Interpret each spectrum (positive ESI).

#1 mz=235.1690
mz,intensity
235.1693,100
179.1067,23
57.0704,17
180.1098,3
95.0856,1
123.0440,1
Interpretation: [M+H]+ of C15H22O2, probably 3,5-Ditert-butyl-4-hydroxybenzaldehyde, CC(C)(C)c1cc(C=O)cc(C(C)(C)C)c1O. (p = 0.88). Elutes at 313 s.
Peak formulas, by exact mass: m/z 57.0704 C4H9+ (*C(C)(C)C); m/z 95.0856 C7H11+; m/z 123.0440 C7H7O2+; m/z 179.1067 C11H15O2+ (*c1cc(C=O)cc(C(C)(C)C)c1O); m/z 235.1693 C15H23O2+ (precursor)
Ranked candidates for C15H22O2 [M+H]+: 3,5-Ditert-butyl-4-hydroxybenzaldehyde, CC(C)(C)c1cc(C=O)cc(C(C)(C)C)c1O (0.88); 3,5-Di-tert-butylsalicylaldehyde, CC(C)(C)c1cc(C=O)c(O)c(C(C)(C)C)c1 (0.06); something else (0.06)

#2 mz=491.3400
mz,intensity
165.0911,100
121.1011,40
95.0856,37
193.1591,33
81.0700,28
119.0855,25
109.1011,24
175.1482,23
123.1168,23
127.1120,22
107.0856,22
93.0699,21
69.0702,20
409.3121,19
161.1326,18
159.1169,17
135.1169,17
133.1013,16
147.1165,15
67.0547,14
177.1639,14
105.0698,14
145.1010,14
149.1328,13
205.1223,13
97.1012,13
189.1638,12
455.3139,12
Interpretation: Ion formula probably C29H47O6+. This ion alone may not settle the call. (p = 0.89). Elutes at 308 s.
Peak formulas, by exact mass: m/z 67.0547 C5H7+; m/z 69.0702 C5H9+; m/z 81.0700 C6H9+; m/z 93.0699 C7H9+; m/z 95.0856 C7H11+; m/z 97.1012 C7H13+; m/z 105.0698 C8H9+; m/z 107.0856 C8H11+; m/z 109.1011 C8H13+; m/z 119.0855 C9H11+; m/z 123.1168 C9H15+; m/z 127.1120 C8H15O+; m/z 133.1013 C10H13+; m/z 135.1169 C10H15+; m/z 145.1010 C11H13+; m/z 147.1165 C11H15+; m/z 149.1328 C11H17+; m/z 159.1169 C12H15+; m/z 161.1326 C12H17+; m/z 165.0911 C10H13O2+; m/z 175.1482 C13H19+; m/z 177.1639 C13H21+; m/z 189.1638 C14H21+; m/z 193.1591 C13H21O+; m/z 205.1223 C13H17O2+; m/z 409.3121 C28H41O2+; m/z 455.3139 C29H43O4+

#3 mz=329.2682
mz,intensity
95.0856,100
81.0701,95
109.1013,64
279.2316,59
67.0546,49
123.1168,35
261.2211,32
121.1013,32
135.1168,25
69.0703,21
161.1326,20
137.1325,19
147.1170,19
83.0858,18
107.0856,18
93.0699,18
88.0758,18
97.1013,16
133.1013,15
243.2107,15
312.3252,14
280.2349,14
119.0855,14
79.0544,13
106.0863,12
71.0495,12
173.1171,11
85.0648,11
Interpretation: Ion C19H37O4+, likely [M+H]+ of C19H36O4; structure open. (p = 0.85). Elutes at 311 s.
Peak formulas, by exact mass: m/z 67.0546 C5H7+; m/z 69.0703 C5H9+; m/z 71.0495 C4H7O+; m/z 79.0544 C6H7+; m/z 81.0701 C6H9+; m/z 83.0858 C6H11+; m/z 85.0648 C5H9O+; m/z 93.0699 C7H9+; m/z 95.0856 C7H11+; m/z 97.1013 C7H13+; m/z 107.0856 C8H11+; m/z 109.1013 C8H13+; m/z 119.0855 C9H11+; m/z 123.1168 C9H15+; m/z 133.1013 C10H13+; m/z 135.1168 C10H15+; m/z 137.1325 C10H17+; m/z 147.1170 C11H15+; m/z 161.1326 C12H17+; m/z 173.1171 C9H17O3+; m/z 243.2107 C18H27+; m/z 261.2211 C18H29O+; m/z 279.2316 C18H31O2+

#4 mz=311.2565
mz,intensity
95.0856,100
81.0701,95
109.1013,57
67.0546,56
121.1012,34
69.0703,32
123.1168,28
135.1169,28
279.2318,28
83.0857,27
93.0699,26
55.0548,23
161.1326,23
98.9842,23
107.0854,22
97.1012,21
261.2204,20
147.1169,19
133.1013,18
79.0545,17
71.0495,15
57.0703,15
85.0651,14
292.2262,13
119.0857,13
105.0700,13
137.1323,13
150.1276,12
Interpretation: Ion formula probably C19H35O3+. This scan alone may not settle the call. (p = 0.87). Elutes at 310 s.
Peak formulas, by exact mass: m/z 55.0548 C4H7+; m/z 57.0703 C4H9+; m/z 67.0546 C5H7+; m/z 69.0703 C5H9+; m/z 71.0495 C4H7O+; m/z 79.0545 C6H7+; m/z 81.0701 C6H9+; m/z 83.0857 C6H11+; m/z 85.0651 C5H9O+; m/z 93.0699 C7H9+; m/z 95.0856 C7H11+; m/z 97.1012 C7H13+; m/z 105.0700 C8H9+; m/z 107.0854 C8H11+; m/z 109.1013 C8H13+; m/z 119.0857 C9H11+; m/z 123.1168 C9H15+; m/z 133.1013 C10H13+; m/z 135.1169 C10H15+; m/z 137.1323 C10H17+; m/z 147.1169 C11H15+; m/z 161.1326 C12H17+; m/z 261.2204 C18H29O+; m/z 279.2318 C18H31O2+

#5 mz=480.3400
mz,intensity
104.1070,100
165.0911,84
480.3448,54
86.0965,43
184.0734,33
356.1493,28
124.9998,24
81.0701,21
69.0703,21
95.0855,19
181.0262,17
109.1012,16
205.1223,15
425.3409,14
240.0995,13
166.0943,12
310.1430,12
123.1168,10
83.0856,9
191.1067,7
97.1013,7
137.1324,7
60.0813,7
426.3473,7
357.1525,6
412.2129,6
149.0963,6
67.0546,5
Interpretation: By mass alone: 137.1324 C10H17+, 123.1168 C9H15+, 109.1012 C8H13+, 104.1070 C5H14NO+, 97.1013 C7H13+, 95.0855 C7H11+, 86.0965 C5H12N+, 83.0856 C6H11+, 81.0701 C6H9+, 69.0703 C5H9+, 67.0546 C5H7+, 60.0813 C3H10N+. Possible markers: 104.1070 (choline). Elutes at 314 s.

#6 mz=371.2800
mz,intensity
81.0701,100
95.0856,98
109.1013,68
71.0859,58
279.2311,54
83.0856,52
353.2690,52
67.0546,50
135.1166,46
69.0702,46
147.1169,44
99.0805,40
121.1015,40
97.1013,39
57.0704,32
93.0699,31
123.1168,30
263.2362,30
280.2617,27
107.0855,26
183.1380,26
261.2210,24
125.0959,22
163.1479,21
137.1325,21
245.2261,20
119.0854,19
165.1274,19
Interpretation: Tentatively the lipid MG 18:2;O (C21H38O5, [M+H]+). (p = 0.60). Elutes at 314 s.
Peak formulas, by exact mass: m/z 57.0704 C4H9+; m/z 67.0546 C5H7+; m/z 69.0702 C5H9+; m/z 71.0859 C5H11+; m/z 81.0701 C6H9+; m/z 83.0856 C6H11+; m/z 93.0699 C7H9+; m/z 95.0856 C7H11+; m/z 97.1013 C7H13+; m/z 99.0805 C6H11O+; m/z 107.0855 C8H11+; m/z 109.1013 C8H13+; m/z 119.0854 C9H11+; m/z 123.1168 C9H15+; m/z 125.0959 C8H13O+; m/z 135.1166 C10H15+; m/z 137.1325 C10H17+; m/z 147.1169 C11H15+; m/z 163.1479 C12H19+; m/z 165.1274 C11H17O+; m/z 183.1380 C11H19O2+; m/z 245.2261 C18H29+; m/z 261.2210 C18H29O+; m/z 263.2362 C18H31O+; m/z 279.2311 C18H31O2+; m/z 353.2690 C21H37O4+

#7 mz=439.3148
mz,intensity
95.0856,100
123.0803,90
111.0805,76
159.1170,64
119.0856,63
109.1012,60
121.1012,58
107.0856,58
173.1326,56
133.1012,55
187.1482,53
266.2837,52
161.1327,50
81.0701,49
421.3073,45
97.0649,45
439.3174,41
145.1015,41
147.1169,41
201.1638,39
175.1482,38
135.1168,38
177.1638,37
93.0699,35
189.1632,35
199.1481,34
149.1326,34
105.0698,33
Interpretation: Formula candidates: C24H43N2O5+ (100% of fragment height). The first would be C24H42N2O5 as [M+H]+. Under C24H43N2O5+: peaks explained: 421.3073 C24H41N2O4+, 266.2837 C18H36N+, 201.1638 C15H21+, 199.1481 C15H19+, 189.1632 C14H21+, 187.1482 C14H19+, 177.1638 C13H21+, 175.1482 C13H19+, 173.1326 C13H17+, 161.1327 C12H17+, 159.1170 C12H15+, 149.1326 C11H17+, 147.1169 C11H15+, 145.1015 C11H13+, 135.1168 C10H15+, 133.1012 C10H13+, 123.0803 C8H11O+, 119.0856 C9H11+, 111.0805 C7H11O+, 109.1012 C8H13+, 107.0856 C8H11+, 105.0698 C8H9+, 97.0649 C6H9O+, 95.0856 C7H11+, 93.0699 C7H9+, 81.0701 C6H9+. Elutes at 313 s.

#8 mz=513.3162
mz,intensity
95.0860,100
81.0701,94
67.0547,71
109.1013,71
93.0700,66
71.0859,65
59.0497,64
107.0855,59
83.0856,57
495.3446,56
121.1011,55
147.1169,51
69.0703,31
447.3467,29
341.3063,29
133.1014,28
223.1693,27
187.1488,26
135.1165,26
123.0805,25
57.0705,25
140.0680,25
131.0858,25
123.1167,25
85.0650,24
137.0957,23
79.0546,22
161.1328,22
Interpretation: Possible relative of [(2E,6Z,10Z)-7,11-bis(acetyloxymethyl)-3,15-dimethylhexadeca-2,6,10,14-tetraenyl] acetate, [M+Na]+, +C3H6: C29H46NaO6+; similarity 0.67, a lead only. Formula candidates: C26H45N2O8+ (91% of fragment height). By mass alone: 161.1328 C12H17+, 147.1169 C11H15+, 135.1165 C10H15+, 133.1014 C10H13+, 131.0858 C10H11+, 123.1167 C9H15+, 109.1013 C8H13+, 107.0855 C8H11+, 95.0860 C7H11+, 93.0700 C7H9+, 83.0856 C6H11+, 81.0701 C6H9+, 79.0546 C6H7+, 71.0859 C5H11+, 69.0703 C5H9+, 67.0547 C5H7+, 59.0497 C3H7O+, 57.0705 C4H9+. Elutes at 310 s.

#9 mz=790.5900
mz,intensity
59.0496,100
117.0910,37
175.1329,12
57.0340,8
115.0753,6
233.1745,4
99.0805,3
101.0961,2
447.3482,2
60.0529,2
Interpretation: [M+NH4]+ of C39H80O14, probably CC(O)COC(C)COC(C)COC(C)COC(C)COC(C)COC(C)COC(C)COC(C)COC(C)COC(C)COC(C)COC(C)CO. (p = 0.77). Elutes at 309 s.
Peak formulas, by exact mass: m/z 57.0340 C3H5O+; m/z 59.0496 C3H7O+; m/z 115.0753 C6H11O2+; m/z 117.0910 C6H13O2+; m/z 175.1329 C9H19O3+
Ranked candidates for C39H80O14 [M+NH4]+: CC(O)COC(C)COC(C)COC(C)COC(C)COC(C)COC(C)COC(C)COC(C)COC(C)COC(C)COC(C)COC(C)CO (0.77); something else (0.23)

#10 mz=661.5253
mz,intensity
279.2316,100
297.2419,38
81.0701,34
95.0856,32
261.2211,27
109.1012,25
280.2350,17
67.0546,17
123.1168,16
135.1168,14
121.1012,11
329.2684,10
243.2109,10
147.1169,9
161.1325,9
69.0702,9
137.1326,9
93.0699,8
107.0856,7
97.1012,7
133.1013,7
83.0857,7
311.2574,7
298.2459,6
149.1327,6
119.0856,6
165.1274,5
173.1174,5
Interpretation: Formula candidates: C37H73O9+ (95% of fragment height). The first would be C37H72O9 as [M+H]+. Under C37H73O9+: fragments: 329.2684 C19H37O4+, 311.2574 C19H35O3+, 297.2419 C18H33O3+, 279.2316 C18H31O2+, 261.2211 C18H29O+, 243.2109 C18H27+, 173.1174 C9H17O3+, 165.1274 C11H17O+, 161.1325 C12H17+, 149.1327 C11H17+, 147.1169 C11H15+, 137.1326 C10H17+, 135.1168 C10H15+, 133.1013 C10H13+, 123.1168 C9H15+, 119.0856 C9H11+, 109.1012 C8H13+, 107.0856 C8H11+, 97.1012 C7H13+, 95.0856 C7H11+, 93.0699 C7H9+, 83.0857 C6H11+, 81.0701 C6H9+, 69.0702 C5H9+, 67.0546 C5H7+. Elutes at 311 s.

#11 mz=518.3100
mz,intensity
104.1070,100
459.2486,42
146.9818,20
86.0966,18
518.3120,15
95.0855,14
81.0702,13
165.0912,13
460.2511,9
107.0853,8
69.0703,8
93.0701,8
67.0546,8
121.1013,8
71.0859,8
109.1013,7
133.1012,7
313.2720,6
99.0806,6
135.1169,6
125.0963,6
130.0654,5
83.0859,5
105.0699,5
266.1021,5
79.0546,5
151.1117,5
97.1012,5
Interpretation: Ion formula probably C29H44NO7+. The call may need more than this one scan. (p = 0.57). Elutes at 310 s.
Peak formulas, by exact mass: m/z 67.0546 C5H7+; m/z 69.0703 C5H9+; m/z 71.0859 C5H11+; m/z 79.0546 C6H7+; m/z 81.0702 C6H9+; m/z 83.0859 C6H11+; m/z 86.0966 C5H12N+; m/z 93.0701 C7H9+; m/z 95.0855 C7H11+; m/z 97.1012 C7H13+; m/z 99.0806 C6H11O+; m/z 104.1070 C5H14NO+; m/z 105.0699 C8H9+; m/z 107.0853 C8H11+; m/z 109.1013 C8H13+; m/z 125.0963 C8H13O+; m/z 130.0654 C9H8N+; m/z 133.1012 C10H13+; m/z 135.1169 C10H15+; m/z 151.1117 C10H15O+; m/z 165.0912 C10H13O2+; m/z 266.1021 C13H16NO5+; m/z 313.2720 C19H37O3+; m/z 518.3120 C29H44NO7+ (precursor)

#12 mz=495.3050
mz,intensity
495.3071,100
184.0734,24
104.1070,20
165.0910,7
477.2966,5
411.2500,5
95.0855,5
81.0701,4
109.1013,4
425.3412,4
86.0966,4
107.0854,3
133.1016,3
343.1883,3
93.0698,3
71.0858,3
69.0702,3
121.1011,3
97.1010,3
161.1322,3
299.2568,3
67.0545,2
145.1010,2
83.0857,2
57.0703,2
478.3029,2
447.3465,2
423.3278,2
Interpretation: Formula candidates: C26H43N2O7+ (96% of fragment height). Losses from the precursor: H2O to 477.2966. By mass alone: 161.1322 C12H17+, 145.1010 C11H13+, 133.1016 C10H13+, 109.1013 C8H13+, 107.0854 C8H11+, 104.1070 C5H14NO+, 97.1010 C7H13+, 95.0855 C7H11+, 93.0698 C7H9+, 86.0966 C5H12N+, 83.0857 C6H11+, 81.0701 C6H9+, 71.0858 C5H11+, 69.0702 C5H9+, 67.0545 C5H7+, 57.0703 C4H9+. Possible markers: 104.1070 (choline). Elutes at 312 s.

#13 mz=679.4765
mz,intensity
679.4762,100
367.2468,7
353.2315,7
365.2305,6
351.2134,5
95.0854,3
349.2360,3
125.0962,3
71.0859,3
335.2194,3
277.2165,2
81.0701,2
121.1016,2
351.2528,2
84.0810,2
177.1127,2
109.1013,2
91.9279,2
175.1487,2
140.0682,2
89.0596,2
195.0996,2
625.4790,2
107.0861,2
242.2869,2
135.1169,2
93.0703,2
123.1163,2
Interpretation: By mass alone: 135.1169 C10H15+, 123.1163 C9H15+, 109.1013 C8H13+, 107.0861 C8H11+, 95.0854 C7H11+, 93.0703 C7H9+, 89.0596 C4H9O2+, 84.0810 C5H10N+, 81.0701 C6H9+, 71.0859 C5H11+. Possible markers: 89.0596 (polyethylene glycol unit), 84.0810 (lysine or pipecolate immonium). Elutes at 316 s.

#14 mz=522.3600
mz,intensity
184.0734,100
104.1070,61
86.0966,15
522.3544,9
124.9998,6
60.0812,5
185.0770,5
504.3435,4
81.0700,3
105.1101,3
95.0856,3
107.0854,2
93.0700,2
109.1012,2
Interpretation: By mass alone: 104.1070 C5H14NO+, 86.0966 C5H12N+, 60.0812 C3H10N+. Possible markers: 104.1070 (choline). Elutes at 312 s.

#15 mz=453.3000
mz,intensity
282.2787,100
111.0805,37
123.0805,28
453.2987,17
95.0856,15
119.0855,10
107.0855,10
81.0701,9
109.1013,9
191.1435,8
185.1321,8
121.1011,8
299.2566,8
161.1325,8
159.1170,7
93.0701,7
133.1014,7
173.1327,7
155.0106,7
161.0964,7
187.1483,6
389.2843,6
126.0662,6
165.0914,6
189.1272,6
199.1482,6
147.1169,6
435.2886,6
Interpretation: Ion formula C29H41O4+; adduct and structure open. Elutes at 309 s.

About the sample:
Organism or sample type: Mus musculus
Mass spectrometer: Q Exactive
Preparation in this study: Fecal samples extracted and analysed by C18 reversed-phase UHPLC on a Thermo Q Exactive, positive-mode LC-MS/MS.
Latitude and longitude as deposited: 42.06 N, 87.67 W
Time: day 4 of sleep disruption
Strain: C57BL/6N
Material: feces
Treatment: sleep disruption
Medium: regular chow diet
Method: C18 RP UHPLC, Q Exactive, positive mode
Data set: ONR MouseStudy
